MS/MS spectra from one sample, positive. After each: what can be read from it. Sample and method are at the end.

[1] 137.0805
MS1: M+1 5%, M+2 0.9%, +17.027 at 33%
Mz 71.0497 Int 100 = C4H7O+ (loss of CH6O3)
Mz 83.0495 Int 37 = C5H7O+ (loss of 3 H2O)
Mz 119.0702 Int 37 = C5H11O3+ (loss of H2O)
Mz 101.0599 Int 11 = C5H9O2+ (loss of 2 H2O)
Mz 89.0601 Int 9 = C4H9O2+ (loss of CH4O2)
Mz 137.0808 Int 3 = C5H13O4+ (precursor)
Result: Likely Pentaerythritol, OCC(CO)(CO)CO (C5H12O4, [M+H]+). Class: Organooxygen compounds. Confidence 0.73. tR 4.2 min. Energy setting: 35.
Possible structures for C5H12O4 [M+H]+ (probability): 0.73 Pentaerythritol, OCC(CO)(CO)CO; 0.04 2-Methylerythritol, CC(O)(CO)C(O)CO; 0.23 something else

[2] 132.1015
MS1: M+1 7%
Mz 86.0968 Int 100 = C5H12N+ (loss of CH2O2)
Mz 69.0704 Int 6 = C5H9+ (loss of CH5NO2)
Mz 132.1015 Int 4 = C6H14NO2+ (precursor)
Mz 86.1177 Int 2
Mz 86.0729 Int 1
Result: Ion C6H14NO2+, likely [M+H]+ of C6H13NO2; structure open. Class: Carboxylic acids and derivatives. Confidence 0.82. tR 5.0 min. Energy setting: 35.
Possible structures for C6H13NO2 [M+H]+ (probability): 0.30 Norleucine, CCCCC(N)C(=O)O; 0.11 Leucine, CC(C)CC(N)C(=O)O; 0.59 something else

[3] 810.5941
Mz 184.0730 Int 100 = C5H15NO4P+
Mz 419.4527 Int 8
Mz 174.2073 Int 8
Mz 58.9917 Int 6
Result: Ion C46H85NO8P+, likely [M+H]+ of C46H84NO8P; structure open. Class: Glycerophospholipids. Confidence 0.90. tR 4.4 min. Energy setting: 35.

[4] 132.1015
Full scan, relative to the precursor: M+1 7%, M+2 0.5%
Mz 86.0968 Int 100 = C5H12N+ (loss of CH2O2)
Mz 132.1017 Int 5 = C6H14NO2+ (precursor)
Mz 86.0758 Int 2
Mz 69.0703 Int 2
Mz 86.1204 Int 1
Result: Ion C6H14NO2+, likely [M+H]+ of C6H13NO2; structure open. Confidence 0.77. tR 4.6 min. Energy setting: 35.
Possible structures for C6H13NO2 [M+H]+ (probability): 0.32 Leucine, CC(C)CC(N)C(=O)O; 0.15 Norleucine, CCCCC(N)C(=O)O; 0.04 Isoleucine, CCC(C)C(N)C(=O)O; 0.49 something else

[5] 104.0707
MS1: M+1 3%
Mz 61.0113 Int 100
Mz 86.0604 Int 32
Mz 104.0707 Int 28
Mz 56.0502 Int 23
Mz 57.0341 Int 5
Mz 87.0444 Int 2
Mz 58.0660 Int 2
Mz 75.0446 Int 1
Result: Ion formula C4H10NO2+; adduct and structure open. Some main peaks are unassigned, so the spectrum may be mixed. tR 4.9 min. Energy setting: 35.

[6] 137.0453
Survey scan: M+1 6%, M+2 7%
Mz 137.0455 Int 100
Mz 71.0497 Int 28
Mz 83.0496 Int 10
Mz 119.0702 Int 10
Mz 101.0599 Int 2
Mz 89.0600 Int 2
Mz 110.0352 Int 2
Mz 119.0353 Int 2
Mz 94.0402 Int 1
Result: Ion formula C5H5N4O+; adduct and structure open. tR 4.5 min. Energy setting: 35.

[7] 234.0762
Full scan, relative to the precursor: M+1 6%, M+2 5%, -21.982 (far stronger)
Mz 144.9927 Int 100 = C3H6NaO3S+ (loss of C4H11NO)
Mz 234.0760 Int 33 = C7H17NNaO4S+ (precursor)
Mz 112.0732 Int 15 = C4H11NNaO+
Mz 85.0289 Int 7 = C4H5O2+
Mz 163.0036 Int 5 = C3H8NaO4S+ (loss of C4H9N)
Mz 198.2221 Int 5
Mz 173.0811 Int 5
Mz 155.0704 Int 4
Mz 217.1075 Int 4
Mz 111.0441 Int 3
Mz 193.0939 Int 2
Mz 91.1268 Int 1
Mz 165.8113 Int 1
Mz 119.9981 Int 1
Mz 64.0120 Int 1
Result: [M+Na]+ of C7H17NO4S; best candidate, uncertain: C[N+](C)(CCO)CCCS(=O)(=O)[O-]. Class: Organic sulfonic acids and derivatives. Confidence 0.56. tR 4.2 min. Energy setting: 35.
Possible structures for C7H17NO4S [M+Na]+ (probability): 0.56 C[N+](C)(CCO)CCCS(=O)(=O)[O-]; 0.44 something else

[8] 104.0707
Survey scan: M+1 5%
Mz 86.0604 Int 100 = C4H8NO+ (loss of H2O)
Mz 104.0707 Int 84 = C4H10NO2+ (precursor)
Mz 57.0342 Int 19 = C3H5O+ (loss of CH5NO)
Mz 58.0657 Int 6 = C3H8N+ (loss of CH2O2)
Mz 75.0446 Int 3
Mz 84.1004 Int 2
Result: Tentatively 3-aminoisobutanoic acid, CC(CN)C(=O)O or a related isomer (C4H9NO2, [M+H]+). Confidence 0.70. tR 4.1 min. Energy setting: 35.
Possible structures for C4H9NO2 [M+H]+ (probability): 0.40 3-aminoisobutanoic acid, CC(CN)C(=O)O; 0.60 something else

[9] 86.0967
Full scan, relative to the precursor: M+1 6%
Mz 86.0968 Int 100 = C5H12N+ (precursor)
Mz 69.0704 Int 86 = C5H9+ (loss of NH3)
Mz 57.0579 Int 15
Mz 58.0657 Int 7 = C3H8N+ (loss of C2H4)
Mz 56.0501 Int 4 = C3H6N+ (loss of C2H6)
Mz 57.0341 Int 3
Mz 67.0548 Int 2
Mz 59.0470 Int 1
Mz 52.9054 Int 1
Result: Ion C5H12N+, likely [M+H]+ of C5H11N; structure open. Confidence 0.82. tR 4.9 min. Energy setting: 35.

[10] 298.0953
Mz 136.0615 Int 100 = C5H6N5+
Mz 166.0724 Int 17 = C6H8N5O+
Mz 132.1024 Int 13
Mz 86.0972 Int 12 = C5H12N+
Mz 270.3327 Int 4
Mz 80.0863 Int 4
Result: Best ion formula, uncertain: C11H16N5O3S+. A better scan would help confirm this. Confidence 0.74. tR 4.9 min. Energy setting: 35.
Possible structures for C11H15N5O3S [M+H]+ (probability): 0.07 5'-methylthioadenosine, CSCC1OC(n2cnc3c(N)ncnc32)C(O)C1O; 0.03 CSC1C(O)C(CO)OC1n1cnc2c(N)ncnc21; 0.90 something else

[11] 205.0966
Mz 85.0288 Int 100 = C4H5O2+
Mz 188.0702 Int 50 = C11H10NO2+ (loss of NH3)
Mz 86.0321 Int 44
Mz 146.0609 Int 42 = C9H8NO+ (loss of C2H5NO)
Mz 60.0814 Int 10
Mz 144.0805 Int 8 = C10H10N+ (loss of CH3NO2)
Mz 145.0493 Int 7
Mz 159.0913 Int 5 = C10H11N2+ tryptophan immonium
Mz 61.0847 Int 4
Mz 118.0651 Int 4
Mz 145.1052 Int 3
Mz 170.0600 Int 3
Mz 144.1012 Int 3
Mz 132.0807 Int 2
Mz 85.0492 Int 2
Mz 149.0230 Int 1
Mz 102.0552 Int 1
Result: Likely Tryptophan, NC(Cc1c[nH]c2ccccc12)C(=O)O (C11H12N2O2, [M+H]+). Class: Indoles and derivatives. Confidence 0.80. The spectrum may be mixed. tR 4.9 min. Energy setting: 35.
Possible structures for C11H12N2O2 [M+H]+ (probability): 0.80 Tryptophan, NC(Cc1c[nH]c2ccccc12)C(=O)O; 0.20 something else

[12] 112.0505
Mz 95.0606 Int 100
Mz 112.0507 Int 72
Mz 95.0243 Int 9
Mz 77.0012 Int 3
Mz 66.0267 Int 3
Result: Best ion formula, uncertain: C4H6N3O+. Some main peaks are unassigned, so the spectrum may be mixed. tR 4.0 min. Energy setting: 35.

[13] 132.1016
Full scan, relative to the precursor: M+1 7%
Mz 86.0968 Int 100 = C5H12N+ (loss of CH2O2)
Mz 132.1016 Int 4 = C6H14NO2+ (precursor)
Mz 114.0550 Int 4
Mz 90.0554 Int 3
Mz 72.0449 Int 3
Mz 86.1192 Int 2
Result: Ion C6H14NO2+, likely [M+H]+ of C6H13NO2; structure open. Class: Carboxylic acids and derivatives. Confidence 0.72. tR 4.2 min. Energy setting: 35.
Possible structures for C6H13NO2 [M+H]+ (probability): 0.27 Isoleucine, CCC(C)C(N)C(=O)O; 0.05 Leucine, CC(C)CC(N)C(=O)O; 0.68 something else

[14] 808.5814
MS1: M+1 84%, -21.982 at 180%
Mz 184.0729 Int 100 = C5H15NO4P+
Mz 678.2458 Int 8
Mz 730.5636 Int 8
Mz 451.7093 Int 7
Mz 425.3894 Int 7
Mz 598.2358 Int 7
Mz 197.8063 Int 6
Mz 86.0968 Int 6 = C5H12N+
Mz 111.1297 Int 6
Mz 87.9779 Int 6
Result: Ion C46H83NO8P+, likely [M+H]+ of C46H82NO8P; structure open. Class: Glycerophospholipids. Confidence 0.81. tR 4.0 min. Energy setting: 35.

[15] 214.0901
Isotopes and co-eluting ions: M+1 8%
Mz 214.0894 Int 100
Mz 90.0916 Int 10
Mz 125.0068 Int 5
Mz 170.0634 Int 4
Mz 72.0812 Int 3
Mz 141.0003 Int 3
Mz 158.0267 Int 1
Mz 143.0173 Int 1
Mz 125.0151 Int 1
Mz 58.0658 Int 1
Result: Best ion formula, uncertain: C7H18NO4S+. What was isolated is the M+2 isotope of that ion. Confidence 0.67. tR 4.0 min. Energy setting: 35.

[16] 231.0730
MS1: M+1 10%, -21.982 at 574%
Mz 96.0058 Int 100 = C2H3NNaO2+
Mz 156.0771 Int 62 = C9H11NNa+ (loss of CHNO3)
Mz 118.0864 Int 58
Mz 110.0717 Int 56
Mz 214.0477 Int 46 = C10H9NNaO3+ (loss of NH3)
Mz 185.1025 Int 36
Mz 141.0003 Int 26
Mz 213.1236 Int 25
Mz 147.1153 Int 21
Mz 93.0947 Int 18
Mz 129.8853 Int 18
Result: Likely Kynurenine, Nc1ccccc1C(=O)CC(N)C(=O)O (C10H12N2O3, [M+Na]+). Confidence 0.72. tR 4.8 min. Energy setting: 35.
Possible structures for C10H12N2O3 [M+Na]+ (probability): 0.72 Kynurenine, Nc1ccccc1C(=O)CC(N)C(=O)O; 0.28 something else

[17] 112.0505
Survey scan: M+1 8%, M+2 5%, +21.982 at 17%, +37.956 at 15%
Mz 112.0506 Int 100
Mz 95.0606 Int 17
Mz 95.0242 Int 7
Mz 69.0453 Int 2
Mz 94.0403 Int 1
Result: Ion formula C4H6N3O+; adduct and structure open. tR 4.8 min. Energy setting: 35.

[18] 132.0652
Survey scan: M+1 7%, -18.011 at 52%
Mz 86.0968 Int 100
Mz 114.0550 Int 95 = C5H8NO2+ (loss of H2O)
Mz 90.0553 Int 93 = C3H8NO2+ (loss of C2H2O)
Mz 72.0449 Int 59 = C3H6NO+ (loss of C2H4O2)
Mz 86.0604 Int 11 = C4H8NO+ (loss of CH2O2)
Mz 132.0656 Int 6 = C5H10NO3+ (precursor)
Mz 104.0579 Int 3
Mz 86.1187 Int 2
Mz 114.0887 Int 2
Result: Ion C5H10NO3+, likely [M+H]+ of C5H9NO3; structure open. Confidence 0.98. tR 4.1 min. Energy setting: 35.
Possible structures for C5H9NO3 [M+H]+ (probability): 0.43 N-Acetyl-beta-alanine, CC(=O)NCCC(=O)O; 0.14 N-acetylalanine, CC(=O)NC(C)C(=O)O; 0.43 something else

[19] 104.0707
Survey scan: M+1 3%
Mz 86.0604 Int 100 = C4H8NO+ (loss of H2O)
Mz 104.0707 Int 84 = C4H10NO2+ (precursor)
Mz 57.0342 Int 19 = C3H5O+ (loss of CH5NO)
Mz 58.0658 Int 8 = C3H8N+ (loss of CH2O2)
Mz 87.0446 Int 4 = C4H7O2+ (loss of NH3)
Mz 65.8880 Int 2
Mz 61.9706 Int 2
Result: Tentatively 3-aminoisobutanoic acid, CC(CN)C(=O)O or a related isomer (C4H9NO2, [M+H]+). Confidence 0.70. tR 4.5 min. Energy setting: 35.
Possible structures for C4H9NO2 [M+H]+ (probability): 0.40 3-aminoisobutanoic acid, CC(CN)C(=O)O; 0.60 something else

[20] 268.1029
Mz 136.0615 Int 100 = C5H6N5+ protonated adenine
Mz 137.0455 Int 55 = C5H5N4O+
Mz 86.0968 Int 38
Mz 132.1017 Int 37
Mz 268.1048 Int 2 = C10H14N5O4+ (precursor)
Mz 144.9423 Int 2
Mz 86.9518 Int 2
Mz 58.0420 Int 2
Result: Likely Adenosine, Nc1ncnc2c1ncn2C1OC(CO)C(O)C1O (C10H13N5O4, [M+H]+). Class: Purine nucleosides. Confidence 0.77. The spectrum may be mixed. tR 4.3 min. Energy setting: 35.
Possible structures for C10H13N5O4 [M+H]+ (probability): 0.77 Adenosine, Nc1ncnc2c1ncn2C1OC(CO)C(O)C1O; 0.23 something else

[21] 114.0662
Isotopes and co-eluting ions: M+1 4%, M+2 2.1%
Mz 114.0662 Int 100 = C4H8N3O+ (precursor)
Mz 86.0716 Int 10 = C3H8N3+ (loss of CO)
Mz 72.0450 Int 4 = C3H6NO+ (loss of CH2N2)
Mz 68.0500 Int 3
Mz 104.0821 Int 2
Result: [M+H]+ of C4H7N3O; best candidate, uncertain: Creatinine, CN1CC(=O)NC1=N. Class: Carboxylic acids and derivatives. Confidence 0.59. tR 4.3 min. Energy setting: 35.
Possible structures (probability): 0.59 Creatinine, CN1CC(=O)NC1=N as [M+H]+; 0.05 Creatine, CN(CC(=O)O)C(=N)N as [M+H-H2O]+; 0.36 something else

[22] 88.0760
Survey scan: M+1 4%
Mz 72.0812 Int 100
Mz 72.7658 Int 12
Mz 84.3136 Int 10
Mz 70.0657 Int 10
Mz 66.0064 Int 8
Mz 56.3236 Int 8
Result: Best ion formula, uncertain: C4H10NO+. tR 4.3 min. Energy setting: 35.

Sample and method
Source: Mus musculus
Acquired on: Thermo Q Exactive Orbitrap
Sample: genotype: wild type dam; time: embryonic day 10; treatment: 13C-glucose infusion of dam for 3 hours; material: fetal brain; health: normal pregnancy (euglycemic)
Dataset: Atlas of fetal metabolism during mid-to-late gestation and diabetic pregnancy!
